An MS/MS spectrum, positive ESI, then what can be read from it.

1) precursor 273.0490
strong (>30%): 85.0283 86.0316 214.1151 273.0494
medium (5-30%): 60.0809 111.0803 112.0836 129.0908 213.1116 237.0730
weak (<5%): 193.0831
Precursor loses HCl to 237.0730. Fragments with one fitting formula: 85.0283 C4H5O2+, 60.0809 C3H10N+. RT 10.3 min.

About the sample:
Organism or sample type: Homo sapiens
Preparation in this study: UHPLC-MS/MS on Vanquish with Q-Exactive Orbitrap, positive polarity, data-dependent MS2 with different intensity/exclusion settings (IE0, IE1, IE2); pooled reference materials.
Material: urine
Method: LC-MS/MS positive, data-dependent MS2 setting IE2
Treatment: nonsmokers
Study: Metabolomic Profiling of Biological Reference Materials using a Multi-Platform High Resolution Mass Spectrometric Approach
